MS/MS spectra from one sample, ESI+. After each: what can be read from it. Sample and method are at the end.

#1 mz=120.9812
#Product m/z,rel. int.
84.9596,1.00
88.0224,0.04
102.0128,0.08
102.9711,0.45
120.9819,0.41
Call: Likely inorganic or metal-containing ion. A better scan would help confirm this. tR 2.7 min.

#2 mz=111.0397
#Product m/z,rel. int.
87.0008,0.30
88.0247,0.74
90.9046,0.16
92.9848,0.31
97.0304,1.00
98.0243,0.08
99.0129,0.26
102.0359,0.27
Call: No confident match or formula. tR 2.7 min.

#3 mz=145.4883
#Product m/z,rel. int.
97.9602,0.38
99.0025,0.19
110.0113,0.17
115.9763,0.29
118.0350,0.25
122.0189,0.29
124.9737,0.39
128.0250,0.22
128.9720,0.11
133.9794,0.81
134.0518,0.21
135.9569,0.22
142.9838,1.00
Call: Likely inorganic or metal-containing ion. A better scan would help confirm this. tR 2.9 min.

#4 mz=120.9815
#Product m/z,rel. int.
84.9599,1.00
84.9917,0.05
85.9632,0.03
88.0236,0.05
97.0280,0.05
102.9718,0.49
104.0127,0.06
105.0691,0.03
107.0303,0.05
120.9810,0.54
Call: Precursor loses H2O to 102.9718, 2 H2O to 84.9599. tR 3.0 min.

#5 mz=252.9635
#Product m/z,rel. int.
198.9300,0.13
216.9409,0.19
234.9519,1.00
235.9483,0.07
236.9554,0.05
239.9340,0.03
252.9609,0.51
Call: Likely inorganic or metal-containing ion. tR 2.6 min.

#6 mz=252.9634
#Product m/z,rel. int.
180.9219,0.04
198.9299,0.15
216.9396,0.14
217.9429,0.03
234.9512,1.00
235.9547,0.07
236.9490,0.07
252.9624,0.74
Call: Likely inorganic or metal-containing ion. tR 2.6 min.

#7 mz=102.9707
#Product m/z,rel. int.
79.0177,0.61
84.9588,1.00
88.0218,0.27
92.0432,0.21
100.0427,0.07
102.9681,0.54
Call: Likely inorganic or metal-containing ion. A better scan would help confirm this. tR 2.8 min.

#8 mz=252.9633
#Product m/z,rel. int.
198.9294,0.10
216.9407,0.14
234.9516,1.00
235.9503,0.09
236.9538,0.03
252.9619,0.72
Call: Likely inorganic or metal-containing ion. tR 2.6 min.

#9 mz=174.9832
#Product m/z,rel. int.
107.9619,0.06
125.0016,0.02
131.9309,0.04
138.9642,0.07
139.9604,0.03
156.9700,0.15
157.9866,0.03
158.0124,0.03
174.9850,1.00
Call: Likely inorganic or metal-containing ion. A better scan would help confirm this. tR 2.9 min.

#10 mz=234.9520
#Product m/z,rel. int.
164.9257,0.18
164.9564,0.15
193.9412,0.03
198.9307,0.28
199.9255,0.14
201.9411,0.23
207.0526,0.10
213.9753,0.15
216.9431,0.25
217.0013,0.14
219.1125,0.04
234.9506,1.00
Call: Precursor loses H2O to 216.9431, 2 H2O to 198.9307. tR 2.7 min.

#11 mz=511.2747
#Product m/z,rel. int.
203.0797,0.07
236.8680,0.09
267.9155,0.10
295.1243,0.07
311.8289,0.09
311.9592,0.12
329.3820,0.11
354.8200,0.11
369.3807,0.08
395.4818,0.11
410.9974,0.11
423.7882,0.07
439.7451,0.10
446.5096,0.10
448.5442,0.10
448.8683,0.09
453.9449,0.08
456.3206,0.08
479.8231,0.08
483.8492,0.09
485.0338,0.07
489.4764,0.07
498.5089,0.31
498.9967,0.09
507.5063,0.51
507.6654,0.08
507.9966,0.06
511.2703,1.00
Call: Tentative composition C21H44NaO12+. This ion alone may not settle the call. Some main peaks are unassigned, so the spectrum may be mixed. tR 2.7 min.

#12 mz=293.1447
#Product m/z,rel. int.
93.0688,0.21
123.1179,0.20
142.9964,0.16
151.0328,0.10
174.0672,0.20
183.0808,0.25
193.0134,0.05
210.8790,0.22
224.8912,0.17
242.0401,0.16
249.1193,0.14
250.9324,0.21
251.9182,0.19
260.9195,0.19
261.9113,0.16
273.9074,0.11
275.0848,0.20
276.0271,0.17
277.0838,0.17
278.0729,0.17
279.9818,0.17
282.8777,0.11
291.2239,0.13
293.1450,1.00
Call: No annotation. tR 2.9 min.

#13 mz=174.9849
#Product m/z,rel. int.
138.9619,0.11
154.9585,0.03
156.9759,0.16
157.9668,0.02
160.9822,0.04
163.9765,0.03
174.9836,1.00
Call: Likely inorganic or metal-containing ion. A better scan would help confirm this. tR 2.7 min.

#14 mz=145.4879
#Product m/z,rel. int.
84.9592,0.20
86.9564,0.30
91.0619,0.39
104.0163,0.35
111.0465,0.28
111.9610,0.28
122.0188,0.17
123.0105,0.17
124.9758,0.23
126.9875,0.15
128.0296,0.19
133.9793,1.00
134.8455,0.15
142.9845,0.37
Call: Likely inorganic or metal-containing ion. A better scan would help confirm this. tR 2.5 min.

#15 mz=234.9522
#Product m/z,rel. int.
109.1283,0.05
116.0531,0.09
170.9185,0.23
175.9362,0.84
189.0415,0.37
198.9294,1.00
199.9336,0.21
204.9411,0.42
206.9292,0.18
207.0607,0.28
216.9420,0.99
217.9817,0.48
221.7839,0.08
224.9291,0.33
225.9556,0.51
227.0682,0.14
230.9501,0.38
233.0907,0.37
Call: Precursor loses H2O to 216.9420, CH2O to 204.9411, 2 H2O to 198.9294. tR 2.8 min.

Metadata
Species: Homo sapiens
Instrument: maXis
Preparation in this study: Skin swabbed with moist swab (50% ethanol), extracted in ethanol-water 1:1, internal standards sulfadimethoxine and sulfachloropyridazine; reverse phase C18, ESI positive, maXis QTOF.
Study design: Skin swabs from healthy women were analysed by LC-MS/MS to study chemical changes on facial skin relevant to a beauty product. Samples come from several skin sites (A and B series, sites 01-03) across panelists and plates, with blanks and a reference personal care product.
Clinical group: healthy
Extract: ethanol-water 1:1
Method: C18 reverse phase, ESI positive, maXis
Material: facial skin swab
Study: Shiseido skin samples
Tags: skin, beauty products
